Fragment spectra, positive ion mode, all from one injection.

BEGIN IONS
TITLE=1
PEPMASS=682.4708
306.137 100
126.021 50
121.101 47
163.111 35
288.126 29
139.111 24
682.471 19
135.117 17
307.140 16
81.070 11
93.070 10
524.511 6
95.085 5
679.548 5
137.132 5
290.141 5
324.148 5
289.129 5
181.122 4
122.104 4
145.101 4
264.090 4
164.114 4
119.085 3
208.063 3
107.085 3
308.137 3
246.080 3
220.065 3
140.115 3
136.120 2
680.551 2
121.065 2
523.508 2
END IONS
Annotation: Tentative composition C38H68NO7S+. Confidence 0.68. It comes off at 17.5 min.
Peak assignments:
81.070 C6H9+
93.070 C7H9+
95.085 C7H11+
126.021 C2H8NO3S+
137.132 C10H17+
139.111 C9H15O+
163.111 C11H15O+
181.122 C11H17O2+
288.126 C13H22NO4S+
290.141 C13H24NO4S+
306.137 C13H24NO5S+
324.148 C13H26NO6S+
682.471 C38H68NO7S+ precursor

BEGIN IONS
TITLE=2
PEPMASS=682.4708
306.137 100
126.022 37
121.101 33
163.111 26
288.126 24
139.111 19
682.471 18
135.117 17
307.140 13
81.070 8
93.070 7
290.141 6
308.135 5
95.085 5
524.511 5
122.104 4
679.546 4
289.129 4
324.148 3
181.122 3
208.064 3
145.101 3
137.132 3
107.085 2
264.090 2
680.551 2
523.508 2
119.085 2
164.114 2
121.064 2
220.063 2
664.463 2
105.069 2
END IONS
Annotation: Tentative composition C38H68NO7S+. Confidence 0.68. It comes off at 17.5 min.
Peak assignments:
81.070 C6H9+
93.070 C7H9+
95.085 C7H11+
126.022 C2H8NO3S+
139.111 C9H15O+
163.111 C11H15O+
288.126 C13H22NO4S+
290.141 C13H24NO4S+
306.137 C13H24NO5S+
682.471 C38H68NO7S+ precursor

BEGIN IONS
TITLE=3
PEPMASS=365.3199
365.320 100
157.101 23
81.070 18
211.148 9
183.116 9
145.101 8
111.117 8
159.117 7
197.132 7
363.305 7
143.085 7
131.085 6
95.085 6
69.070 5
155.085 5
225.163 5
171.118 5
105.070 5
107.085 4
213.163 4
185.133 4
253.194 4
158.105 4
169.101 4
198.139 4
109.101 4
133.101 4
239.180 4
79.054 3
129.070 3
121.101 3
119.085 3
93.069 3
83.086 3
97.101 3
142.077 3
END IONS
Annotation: Likely formula C27H44O2 ([M+H-2H2O]+, ion C27H41+). Class: Steroids and steroid derivatives. Confidence 0.81. It comes off at 18.0 min.
Peak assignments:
69.070 C5H9+
79.054 C6H7+
81.070 C6H9+
83.086 C6H11+
93.069 C7H9+
95.085 C7H11+
97.101 C7H13+
105.070 C8H9+
107.085 C8H11+
109.101 C8H13+
111.117 C8H15+
119.085 C9H11+
129.070 C10H9+
131.085 C10H11+
133.101 C10H13+
143.085 C11H11+
145.101 C11H13+
155.085 C12H11+
157.101 C12H13+
159.117 C12H15+
169.101 C13H13+
171.118 C13H15+
183.116 C14H15+
185.133 C14H17+
197.132 C15H17+
211.148 C16H19+
213.163 C16H21+
225.163 C17H21+
239.180 C18H23+
253.194 C19H25+
365.320 C27H41+ precursor

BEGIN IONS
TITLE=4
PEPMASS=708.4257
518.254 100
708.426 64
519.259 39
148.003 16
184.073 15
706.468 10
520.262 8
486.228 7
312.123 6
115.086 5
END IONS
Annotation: Ranked ion formulas (unconfirmed): C45H58NO6+ 0.16. It comes off at 18.0 min.

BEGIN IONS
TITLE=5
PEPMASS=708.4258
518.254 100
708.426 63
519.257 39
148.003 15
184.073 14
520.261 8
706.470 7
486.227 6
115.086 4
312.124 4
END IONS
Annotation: Ranked ion formulas (unconfirmed): C45H58NO6+ 0.18. It comes off at 18.0 min.

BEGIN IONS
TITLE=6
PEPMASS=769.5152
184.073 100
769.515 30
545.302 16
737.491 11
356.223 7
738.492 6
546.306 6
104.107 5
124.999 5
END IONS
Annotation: Mass differences fit CH4O to 737.491. Small ions: 104.107 C5H14NO+. It comes off at 18.1 min.

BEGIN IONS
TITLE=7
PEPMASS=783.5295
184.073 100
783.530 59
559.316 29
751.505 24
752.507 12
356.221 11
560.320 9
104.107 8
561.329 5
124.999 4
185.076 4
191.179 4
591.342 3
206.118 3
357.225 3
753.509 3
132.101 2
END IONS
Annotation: Tentatively the lipid PC 34:6;O (C42H72NO9P, [M+NH4]+). This scan alone may not settle the call. Confidence 0.69. It comes off at 18.2 min.
Peak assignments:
104.107 C5H14NO+
184.073 C5H15NO4P+
559.316 C27H48N2O8P+
561.329 C27H50N2O8P+
751.505 C41H72N2O8P+
783.530 C42H76N2O9P+ precursor

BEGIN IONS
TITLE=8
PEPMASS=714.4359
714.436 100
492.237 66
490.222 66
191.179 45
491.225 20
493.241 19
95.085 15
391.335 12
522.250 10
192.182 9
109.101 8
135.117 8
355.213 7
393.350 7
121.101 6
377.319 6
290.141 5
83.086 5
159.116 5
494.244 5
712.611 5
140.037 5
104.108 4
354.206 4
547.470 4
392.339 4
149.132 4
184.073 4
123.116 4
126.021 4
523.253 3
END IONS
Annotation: Small ions: 109.101 C8H13+, 104.108 C5H14NO+, 95.085 C7H11+, 83.086 C6H11+. It comes off at 18.3 min.

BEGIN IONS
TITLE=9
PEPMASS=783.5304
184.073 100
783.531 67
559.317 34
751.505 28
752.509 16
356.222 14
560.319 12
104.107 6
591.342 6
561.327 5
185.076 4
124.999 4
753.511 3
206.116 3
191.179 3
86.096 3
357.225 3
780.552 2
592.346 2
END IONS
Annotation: Tentatively the lipid PC 34:6;O (C42H72NO9P, [M+NH4]+). This scan alone may not settle the call. Confidence 0.65. It comes off at 18.3 min.
Peak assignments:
104.107 C5H14NO+
184.073 C5H15NO4P+
559.317 C27H48N2O8P+
561.327 C27H50N2O8P+
591.342 C28H52N2O9P+
751.505 C41H72N2O8P+
783.531 C42H76N2O9P+ precursor

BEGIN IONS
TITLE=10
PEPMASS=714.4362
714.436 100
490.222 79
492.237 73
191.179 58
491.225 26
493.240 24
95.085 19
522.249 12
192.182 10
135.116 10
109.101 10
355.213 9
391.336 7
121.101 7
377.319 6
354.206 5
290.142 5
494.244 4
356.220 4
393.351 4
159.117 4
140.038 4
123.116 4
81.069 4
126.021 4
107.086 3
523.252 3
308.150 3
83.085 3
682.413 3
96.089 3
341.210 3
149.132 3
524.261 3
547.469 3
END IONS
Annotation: Small ions: 109.101 C8H13+, 95.085 C7H11+. It comes off at 18.3 min.

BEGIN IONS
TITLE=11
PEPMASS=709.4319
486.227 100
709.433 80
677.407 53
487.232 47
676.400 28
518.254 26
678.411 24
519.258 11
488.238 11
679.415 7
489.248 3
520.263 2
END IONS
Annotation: Ranked ion formulas (unconfirmed): C42H61O9+ 0.11. Mass differences fit CH4O to 677.407. It comes off at 19.9 min.

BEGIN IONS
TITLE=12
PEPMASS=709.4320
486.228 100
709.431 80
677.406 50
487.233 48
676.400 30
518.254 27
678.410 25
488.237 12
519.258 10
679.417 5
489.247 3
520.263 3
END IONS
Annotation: Ranked ion formulas (unconfirmed): C42H61O9+ 0.11. Mass differences fit CH4O to 677.406. It comes off at 19.9 min.

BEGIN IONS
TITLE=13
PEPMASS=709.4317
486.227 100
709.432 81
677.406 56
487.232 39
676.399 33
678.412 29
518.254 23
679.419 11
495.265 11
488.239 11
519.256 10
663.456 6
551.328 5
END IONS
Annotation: Mass differences fit CH2O to 679.419, CH4O to 677.406. It comes off at 20.1 min.

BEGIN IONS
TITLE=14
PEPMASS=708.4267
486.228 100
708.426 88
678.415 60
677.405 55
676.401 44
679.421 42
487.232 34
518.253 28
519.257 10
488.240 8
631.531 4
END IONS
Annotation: Mass differences fit CH2O to 678.415, CH4O to 676.401. It comes off at 21.0 min.

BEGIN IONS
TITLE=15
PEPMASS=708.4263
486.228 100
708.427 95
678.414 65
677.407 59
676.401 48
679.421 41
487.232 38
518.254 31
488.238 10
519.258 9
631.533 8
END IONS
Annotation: Mass differences fit CH2O to 678.414, CH4O to 676.401. It comes off at 21.0 min.

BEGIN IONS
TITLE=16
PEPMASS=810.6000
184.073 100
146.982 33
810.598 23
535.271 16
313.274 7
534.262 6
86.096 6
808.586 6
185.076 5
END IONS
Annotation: Likely formula C46H84NO8P ([M+H]+, ion C46H85NO8P+). Class: Glycerophospholipids. This scan alone may not settle the call. Confidence 0.86. It comes off at 21.7 min.
Peak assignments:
86.096 C5H12N+
184.073 C5H15NO4P+
313.274 C19H37O3+
810.598 C46H85NO8P+ precursor

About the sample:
Species: Dactylospongia (sponge)
Extract: dichloromethane-methanol (1:1)
Method: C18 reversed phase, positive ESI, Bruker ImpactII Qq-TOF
Material: frozen sponge tissue
Setting: Solomon Islands
Data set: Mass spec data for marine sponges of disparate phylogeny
Tags: Marine sponge, Natural products
MassIVE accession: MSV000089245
